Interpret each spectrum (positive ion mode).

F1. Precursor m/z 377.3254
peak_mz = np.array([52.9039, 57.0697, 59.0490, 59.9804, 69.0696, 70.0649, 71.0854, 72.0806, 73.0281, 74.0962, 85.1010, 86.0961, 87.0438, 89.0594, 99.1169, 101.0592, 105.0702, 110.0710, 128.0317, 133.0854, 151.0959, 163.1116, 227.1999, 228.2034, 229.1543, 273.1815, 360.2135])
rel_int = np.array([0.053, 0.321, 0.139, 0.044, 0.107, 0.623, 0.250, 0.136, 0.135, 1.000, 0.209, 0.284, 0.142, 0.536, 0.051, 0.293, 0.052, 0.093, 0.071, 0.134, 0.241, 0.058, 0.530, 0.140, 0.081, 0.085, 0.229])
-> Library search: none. Formula: undetermined. By mass alone: 163.1116 C11H15O+, 151.0959 C6H15O4+, 110.0710 C5H8N3+, 101.0592 C5H9O2+, 99.1169 C7H15+, 89.0594 C4H9O2+, 87.0438 C4H7O2+, 86.0961 C5H12N+, 85.1010 C6H13+, 74.0962 C4H12N+, 73.0281 C3H5O2+, 72.0806 C4H10N+, 71.0854 C5H11+, 70.0649 C4H8N+, 69.0696 C5H9+, 59.0490 C3H7O+, 57.0697 C4H9+. Elutes at 515 s.

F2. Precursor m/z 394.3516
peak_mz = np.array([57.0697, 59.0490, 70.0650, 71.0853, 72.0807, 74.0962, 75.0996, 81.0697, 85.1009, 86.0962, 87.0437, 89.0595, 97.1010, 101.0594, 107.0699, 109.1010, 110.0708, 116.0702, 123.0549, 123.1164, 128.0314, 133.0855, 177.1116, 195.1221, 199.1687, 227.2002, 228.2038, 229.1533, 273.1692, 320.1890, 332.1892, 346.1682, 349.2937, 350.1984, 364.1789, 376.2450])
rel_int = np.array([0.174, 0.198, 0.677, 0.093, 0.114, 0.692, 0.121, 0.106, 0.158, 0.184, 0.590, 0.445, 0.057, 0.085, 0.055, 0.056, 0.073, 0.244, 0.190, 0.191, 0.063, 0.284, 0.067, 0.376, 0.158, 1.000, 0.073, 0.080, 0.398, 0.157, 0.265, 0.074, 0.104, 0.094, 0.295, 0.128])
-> Ion formula probably C21H48NO5+. (p = 0.84). Elutes at 517 s.
Peak formulas, by exact mass: 57.0697: C4H9+; 59.0490: C3H7O+; 71.0853: C5H11+; 81.0697: C6H9+; 85.1009: C6H13+; 87.0437: C4H7O2+; 97.1010: C7H13+; 101.0594: C5H9O2+; 107.0699: C4H11O3+; 109.1010: C8H13+; 123.1164: C9H15+; 195.1221: C8H19O5+; 199.1687: C12H23O2+; 349.2937: C19H41O5+

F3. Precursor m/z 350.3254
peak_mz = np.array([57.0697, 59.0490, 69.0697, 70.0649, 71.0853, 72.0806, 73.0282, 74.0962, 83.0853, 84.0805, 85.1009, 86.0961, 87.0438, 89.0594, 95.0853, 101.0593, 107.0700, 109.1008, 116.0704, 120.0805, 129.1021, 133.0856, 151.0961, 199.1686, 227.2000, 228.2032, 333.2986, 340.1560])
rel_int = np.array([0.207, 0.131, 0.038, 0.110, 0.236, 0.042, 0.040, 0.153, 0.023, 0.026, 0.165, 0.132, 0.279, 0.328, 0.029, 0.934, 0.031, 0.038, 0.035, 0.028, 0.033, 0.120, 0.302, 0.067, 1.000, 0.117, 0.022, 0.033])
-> C19H44NO4+; most likely C19H40O4 as [M+NH4]+. No structure assigned. (p = 0.87). Elutes at 515 s.
Peak formulas, by exact mass: 57.0697: C4H9+; 59.0490: C3H7O+; 71.0853: C5H11+; 73.0282: C3H5O2+; 85.1009: C6H13+; 87.0438: C4H7O2+; 101.0593: C5H9O2+; 151.0961: C6H15O4+
Candidates for C19H40O4 [M+NH4]+, with the chance of each: 2-[2-(2-tridecoxyethoxy)ethoxy]ethanol, CCCCCCCCCCCCCOCCOCCOCCO, p=0.45; 2-[2-[2-(11-methyldodecoxy)ethoxy]ethoxy]ethanol, CC(C)CCCCCCCCCCOCCOCCOCCO, p=0.05; something else, p=0.50

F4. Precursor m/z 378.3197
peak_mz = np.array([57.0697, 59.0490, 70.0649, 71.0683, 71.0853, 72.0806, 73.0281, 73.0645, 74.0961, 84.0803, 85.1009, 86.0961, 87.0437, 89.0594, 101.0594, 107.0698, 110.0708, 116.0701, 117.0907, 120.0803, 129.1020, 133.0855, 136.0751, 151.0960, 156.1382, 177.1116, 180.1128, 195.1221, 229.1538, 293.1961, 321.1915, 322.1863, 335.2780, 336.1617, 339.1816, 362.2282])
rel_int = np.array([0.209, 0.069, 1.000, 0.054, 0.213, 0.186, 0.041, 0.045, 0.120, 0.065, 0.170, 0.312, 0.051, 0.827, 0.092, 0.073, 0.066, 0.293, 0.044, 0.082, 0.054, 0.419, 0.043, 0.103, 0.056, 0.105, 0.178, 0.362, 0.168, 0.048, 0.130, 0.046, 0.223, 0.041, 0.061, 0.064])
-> Ion formula probably C20H44NO5+. A better scan would help confirm this. (p = 0.77). Elutes at 513 s.
Peak formulas, by exact mass: 57.0697: C4H9+; 59.0490: C3H7O+; 71.0853: C5H11+; 73.0281: C3H5O2+; 73.0645: C4H9O+; 85.1009: C6H13+; 87.0437: C4H7O2+; 101.0594: C5H9O2+; 107.0698: C4H11O3+; 117.0907: C6H13O2+; 151.0960: C6H15O4+; 156.1382: C9H18NO+; 195.1221: C8H19O5+; 335.2780: C18H39O5+

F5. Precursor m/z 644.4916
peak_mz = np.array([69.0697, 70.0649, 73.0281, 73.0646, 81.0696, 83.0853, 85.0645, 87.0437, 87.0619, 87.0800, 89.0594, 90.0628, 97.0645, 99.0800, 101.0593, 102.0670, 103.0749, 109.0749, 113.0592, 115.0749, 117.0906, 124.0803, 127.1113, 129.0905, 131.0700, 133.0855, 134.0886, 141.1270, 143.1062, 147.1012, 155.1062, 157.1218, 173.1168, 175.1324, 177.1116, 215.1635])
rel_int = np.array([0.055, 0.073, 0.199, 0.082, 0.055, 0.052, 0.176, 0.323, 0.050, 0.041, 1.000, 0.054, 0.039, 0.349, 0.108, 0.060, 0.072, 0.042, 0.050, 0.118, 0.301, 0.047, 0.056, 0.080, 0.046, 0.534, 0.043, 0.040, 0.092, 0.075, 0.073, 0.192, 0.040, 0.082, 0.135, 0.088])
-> Ion formula probably C32H70NO11+. (p = 0.71). Elutes at 513 s.
Peak formulas, by exact mass: 69.0697: C5H9+; 73.0281: C3H5O2+; 73.0646: C4H9O+; 81.0696: C6H9+; 83.0853: C6H11+; 85.0645: C5H9O+; 87.0437: C4H7O2+; 87.0800: C5H11O+; 89.0594: C4H9O2+; 99.0800: C6H11O+; 101.0593: C5H9O2+; 103.0749: C5H11O2+; 113.0592: C6H9O2+; 115.0749: C6H11O2+; 117.0906: C6H13O2+; 127.1113: C8H15O+; 129.0905: C7H13O2+; 131.0700: C6H11O3+; 141.1270: C9H17O+; 143.1062: C8H15O2+; 147.1012: C7H15O3+; 155.1062: C9H15O2+; 157.1218: C9H17O2+; 175.1324: C9H19O3+; 177.1116: C8H17O4+; 215.1635: C12H23O3+

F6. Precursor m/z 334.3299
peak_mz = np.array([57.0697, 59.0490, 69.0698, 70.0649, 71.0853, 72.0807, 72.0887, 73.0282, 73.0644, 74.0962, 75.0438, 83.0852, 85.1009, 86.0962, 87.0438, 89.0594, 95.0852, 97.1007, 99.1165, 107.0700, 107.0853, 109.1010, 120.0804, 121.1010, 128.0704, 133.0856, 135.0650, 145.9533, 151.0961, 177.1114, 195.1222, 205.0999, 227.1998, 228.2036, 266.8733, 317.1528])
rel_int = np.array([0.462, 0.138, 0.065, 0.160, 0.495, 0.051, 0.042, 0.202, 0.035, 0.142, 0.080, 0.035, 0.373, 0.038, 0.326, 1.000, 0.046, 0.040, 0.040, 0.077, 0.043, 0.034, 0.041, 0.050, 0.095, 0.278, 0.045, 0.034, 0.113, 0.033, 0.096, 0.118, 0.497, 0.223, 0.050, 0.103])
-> C19H44NO3+; most likely C19H40O3 as [M+NH4]+. No structure assigned. (p = 0.78). Elutes at 518 s.
Peak formulas, by exact mass: 57.0697: C4H9+; 59.0490: C3H7O+; 69.0698: C5H9+; 71.0853: C5H11+; 73.0282: C3H5O2+; 75.0438: C3H7O2+; 85.1009: C6H13+; 87.0438: C4H7O2+; 95.0852: C7H11+; 107.0700: C4H11O3+; 107.0853: C8H11+; 121.1010: C9H13+
Candidates for C19H40O3 [M+NH4]+, with the chance of each: 2-(2-pentadecoxyethoxy)ethanol, CCCCCCCCCCCCCCCOCCOCCO, p=0.46; something else, p=0.54

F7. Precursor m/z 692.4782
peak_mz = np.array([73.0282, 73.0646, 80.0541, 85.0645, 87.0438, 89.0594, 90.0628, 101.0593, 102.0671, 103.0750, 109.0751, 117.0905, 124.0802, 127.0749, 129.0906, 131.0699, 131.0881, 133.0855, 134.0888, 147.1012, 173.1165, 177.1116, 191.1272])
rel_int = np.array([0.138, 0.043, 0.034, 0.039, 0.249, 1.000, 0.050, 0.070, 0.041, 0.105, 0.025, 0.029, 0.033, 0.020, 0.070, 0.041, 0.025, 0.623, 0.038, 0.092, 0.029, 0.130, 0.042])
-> Ion formula probably C32H70NO14+. Likely class: Organooxygen compounds. (p = 0.67). Elutes at 520 s.
Peak formulas, by exact mass: 73.0282: C3H5O2+; 73.0646: C4H9O+; 87.0438: C4H7O2+; 89.0594: C4H9O2+; 101.0593: C5H9O2+; 103.0750: C5H11O2+; 129.0906: C7H13O2+; 131.0699: C6H11O3+; 147.1012: C7H15O3+; 177.1116: C8H17O4+; 191.1272: C9H19O4+
Candidates for C32H66O14 [M+NH4]+, with the chance of each: CC(CO)OCC(C)OCC(C)OCC(C)OCC(C)OCC(C)OCCOCCOCCOCCOCCOCCOCCO (in silico), p=0.10; something else, p=0.90

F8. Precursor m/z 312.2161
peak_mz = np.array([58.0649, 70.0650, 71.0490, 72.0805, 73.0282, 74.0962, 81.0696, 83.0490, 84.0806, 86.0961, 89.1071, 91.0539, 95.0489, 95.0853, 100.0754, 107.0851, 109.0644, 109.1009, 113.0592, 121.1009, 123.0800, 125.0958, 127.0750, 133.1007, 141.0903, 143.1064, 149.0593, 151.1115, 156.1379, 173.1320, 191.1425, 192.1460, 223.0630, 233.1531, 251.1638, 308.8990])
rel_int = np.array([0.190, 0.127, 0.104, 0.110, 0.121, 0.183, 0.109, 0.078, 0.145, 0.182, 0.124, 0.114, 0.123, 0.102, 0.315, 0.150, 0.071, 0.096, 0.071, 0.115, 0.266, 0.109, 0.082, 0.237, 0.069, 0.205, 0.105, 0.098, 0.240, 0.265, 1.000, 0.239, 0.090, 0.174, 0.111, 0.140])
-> Ion formula probably C17H30NO4+. (p = 0.74). Elutes at 518 s.
Peak formulas, by exact mass: 71.0490: C4H7O+; 73.0282: C3H5O2+; 81.0696: C6H9+; 83.0490: C5H7O+; 91.0539: C7H7+; 95.0489: C6H7O+; 95.0853: C7H11+; 107.0851: C8H11+; 109.0644: C7H9O+; 109.1009: C8H13+; 113.0592: C6H9O2+; 121.1009: C9H13+; 123.0800: C8H11O+; 125.0958: C8H13O+; 127.0750: C7H11O2+; 141.0903: C8H13O2+; 143.1064: C8H15O2+; 149.0593: C9H9O2+; 151.1115: C10H15O+; 156.1379: C9H18NO+; 191.1425: C13H19O+; 233.1531: C15H21O2+; 251.1638: C15H23O3+

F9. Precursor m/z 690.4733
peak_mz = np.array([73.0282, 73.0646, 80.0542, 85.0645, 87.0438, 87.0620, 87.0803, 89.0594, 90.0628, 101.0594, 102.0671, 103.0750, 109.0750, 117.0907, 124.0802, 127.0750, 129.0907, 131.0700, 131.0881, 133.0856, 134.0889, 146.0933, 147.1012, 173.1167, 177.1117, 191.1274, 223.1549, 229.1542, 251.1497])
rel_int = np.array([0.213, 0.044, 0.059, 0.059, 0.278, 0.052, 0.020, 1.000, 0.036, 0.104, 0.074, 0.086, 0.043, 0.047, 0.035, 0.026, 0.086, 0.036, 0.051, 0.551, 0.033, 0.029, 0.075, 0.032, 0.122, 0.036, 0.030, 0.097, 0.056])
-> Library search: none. Formula: undetermined. By mass alone: 147.1012 C7H15O3+, 129.0907 C7H13O2+, 103.0750 C5H11O2+, 101.0594 C5H9O2+, 89.0594 C4H9O2+, 87.0438 C4H7O2+, 85.0645 C5H9O+, 73.0282 C3H5O2+. Elutes at 523 s.

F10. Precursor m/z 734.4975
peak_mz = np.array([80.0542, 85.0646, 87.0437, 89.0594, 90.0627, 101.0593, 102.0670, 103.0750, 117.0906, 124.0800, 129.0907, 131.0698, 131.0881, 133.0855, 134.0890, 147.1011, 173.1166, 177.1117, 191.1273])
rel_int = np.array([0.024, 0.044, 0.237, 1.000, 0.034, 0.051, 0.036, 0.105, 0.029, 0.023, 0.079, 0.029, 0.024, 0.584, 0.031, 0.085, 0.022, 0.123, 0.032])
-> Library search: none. Formula: undetermined. By mass alone: 147.1011 C7H15O3+, 129.0907 C7H13O2+, 103.0750 C5H11O2+, 101.0593 C5H9O2+, 89.0594 C4H9O2+, 87.0437 C4H7O2+. Elutes at 519 s.

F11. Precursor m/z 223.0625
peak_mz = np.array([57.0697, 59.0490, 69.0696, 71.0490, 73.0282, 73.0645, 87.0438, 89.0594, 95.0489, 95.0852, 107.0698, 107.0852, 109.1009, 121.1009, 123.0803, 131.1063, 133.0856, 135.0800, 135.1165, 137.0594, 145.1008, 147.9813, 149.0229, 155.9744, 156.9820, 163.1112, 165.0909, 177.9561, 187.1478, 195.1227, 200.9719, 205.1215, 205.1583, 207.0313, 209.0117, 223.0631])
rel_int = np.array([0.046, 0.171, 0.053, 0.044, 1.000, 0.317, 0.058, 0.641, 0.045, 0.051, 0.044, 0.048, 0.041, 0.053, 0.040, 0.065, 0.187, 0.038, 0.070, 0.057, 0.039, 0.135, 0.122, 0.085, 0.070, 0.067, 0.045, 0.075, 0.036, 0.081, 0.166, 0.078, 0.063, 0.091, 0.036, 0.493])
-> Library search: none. Formula: undetermined. By mass alone: 131.1063 C7H15O2+, 95.0852 C7H11+, 89.0594 C4H9O2+, 87.0438 C4H7O2+, 73.0645 C4H9O+, 73.0282 C3H5O2+, 69.0696 C5H9+, 59.0490 C3H7O+. Elutes at 519 s.

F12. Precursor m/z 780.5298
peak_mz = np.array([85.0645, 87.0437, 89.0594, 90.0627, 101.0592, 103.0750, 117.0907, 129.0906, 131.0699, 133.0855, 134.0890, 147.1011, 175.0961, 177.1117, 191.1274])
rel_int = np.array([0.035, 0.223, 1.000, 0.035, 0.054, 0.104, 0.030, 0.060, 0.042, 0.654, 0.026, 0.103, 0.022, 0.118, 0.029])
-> Ion formula probably C36H78NO16+. (p = 0.65). Elutes at 520 s.
Peak formulas, by exact mass: 87.0437: C4H7O2+; 89.0594: C4H9O2+; 101.0592: C5H9O2+; 103.0750: C5H11O2+; 129.0906: C7H13O2+; 131.0699: C6H11O3+; 147.1011: C7H15O3+; 177.1117: C8H17O4+

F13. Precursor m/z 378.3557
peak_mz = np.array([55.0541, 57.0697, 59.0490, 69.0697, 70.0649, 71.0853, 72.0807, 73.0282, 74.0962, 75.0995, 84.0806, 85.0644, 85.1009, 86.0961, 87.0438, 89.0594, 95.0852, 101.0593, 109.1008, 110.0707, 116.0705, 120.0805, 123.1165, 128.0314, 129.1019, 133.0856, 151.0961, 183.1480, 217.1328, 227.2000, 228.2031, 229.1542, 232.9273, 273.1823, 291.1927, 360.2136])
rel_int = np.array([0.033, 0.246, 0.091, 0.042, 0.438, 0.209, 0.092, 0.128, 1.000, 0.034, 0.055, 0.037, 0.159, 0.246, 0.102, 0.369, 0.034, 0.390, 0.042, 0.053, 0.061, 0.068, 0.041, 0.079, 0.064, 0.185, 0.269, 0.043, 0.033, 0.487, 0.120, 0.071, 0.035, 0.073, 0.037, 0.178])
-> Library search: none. Formula: undetermined. By mass alone: 151.0961 C6H15O4+, 129.1019 C6H13N2O+, 120.0805 C8H10N+, 116.0705 C5H10NO2+, 110.0707 C5H8N3+, 101.0593 C5H9O2+, 89.0594 C4H9O2+, 87.0438 C4H7O2+, 86.0961 C5H12N+, 85.1009 C6H13+, 84.0806 C5H10N+, 74.0962 C4H12N+, 73.0282 C3H5O2+, 72.0807 C4H10N+, 71.0853 C5H11+, 70.0649 C4H8N+, 59.0490 C3H7O+, 57.0697 C4H9+. Elutes at 516 s.

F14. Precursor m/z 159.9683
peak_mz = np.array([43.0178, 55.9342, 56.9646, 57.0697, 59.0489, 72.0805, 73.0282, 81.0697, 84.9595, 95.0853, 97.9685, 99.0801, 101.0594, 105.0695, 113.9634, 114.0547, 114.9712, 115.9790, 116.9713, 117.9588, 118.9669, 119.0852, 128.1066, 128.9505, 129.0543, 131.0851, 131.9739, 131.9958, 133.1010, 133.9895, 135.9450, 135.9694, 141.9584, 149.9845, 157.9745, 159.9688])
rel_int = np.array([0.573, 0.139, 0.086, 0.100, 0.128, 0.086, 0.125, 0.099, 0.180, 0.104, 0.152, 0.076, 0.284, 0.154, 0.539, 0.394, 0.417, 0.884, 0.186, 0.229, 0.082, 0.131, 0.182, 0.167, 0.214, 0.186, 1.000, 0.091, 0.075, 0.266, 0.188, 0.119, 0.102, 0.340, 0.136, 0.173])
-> Likely iron adduct ion: FeC3H6NO3+. (p = 0.97). Elutes at 528 s.

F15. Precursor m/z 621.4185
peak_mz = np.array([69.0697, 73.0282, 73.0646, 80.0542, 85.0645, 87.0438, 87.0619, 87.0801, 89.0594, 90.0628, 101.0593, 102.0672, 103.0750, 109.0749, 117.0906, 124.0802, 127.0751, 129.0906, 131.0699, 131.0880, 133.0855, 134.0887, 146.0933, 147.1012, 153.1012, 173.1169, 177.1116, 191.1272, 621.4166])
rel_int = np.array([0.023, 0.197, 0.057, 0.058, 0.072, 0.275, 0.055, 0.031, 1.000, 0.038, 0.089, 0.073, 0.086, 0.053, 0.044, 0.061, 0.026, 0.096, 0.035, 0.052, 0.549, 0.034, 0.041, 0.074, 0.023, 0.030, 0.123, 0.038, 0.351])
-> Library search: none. Formula candidates: C32H61O11+, score 0.72. Top candidate: [M+H]+ of C32H60O11. If C32H61O11+: fragment formulas: 177.1116 C8H17O4+, 147.1012 C7H15O3+, 129.0906 C7H13O2+, 117.0906 C6H13O2+, 103.0750 C5H11O2+, 101.0593 C5H9O2+, 89.0594 C4H9O2+, 87.0438 C4H7O2+, 85.0645 C5H9O+, 73.0646 C4H9O+, 73.0282 C3H5O2+. Elutes at 517 s.

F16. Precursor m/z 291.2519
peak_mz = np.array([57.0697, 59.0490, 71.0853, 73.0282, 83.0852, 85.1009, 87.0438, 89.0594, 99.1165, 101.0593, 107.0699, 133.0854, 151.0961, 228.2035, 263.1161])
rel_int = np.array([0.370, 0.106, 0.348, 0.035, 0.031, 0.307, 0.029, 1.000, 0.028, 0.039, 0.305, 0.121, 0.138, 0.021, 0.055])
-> [M+H]+ of C16H34O4; a weak lead is 2-[2-(2-decoxyethoxy)ethoxy]ethanol, CCCCCCCCCCOCCOCCOCCO or something close to it. Likely class: Organooxygen compounds. (p = 0.55). Elutes at 520 s.
Peak formulas, by exact mass: 57.0697: C4H9+; 59.0490: C3H7O+; 71.0853: C5H11+; 85.1009: C6H13+; 107.0699: C4H11O3+; 151.0961: C6H15O4+
Candidates for C16H34O4 [M+H]+, with the chance of each: 2-[2-(2-decoxyethoxy)ethoxy]ethanol, CCCCCCCCCCOCCOCCOCCO, p=0.55; 2-[2-(2-decan-2-yloxyethoxy)ethoxy]ethanol, CCCCCCCCC(C)OCCOCCOCCO, p=0.04; something else, p=0.41

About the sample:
Sample origin: Archangium primigenium
Acquired on: Orbitrap Fusion
Sample metadata: method: Orbitrap Fusion
Study: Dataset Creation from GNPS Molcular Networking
Keywords: Archangium
Repository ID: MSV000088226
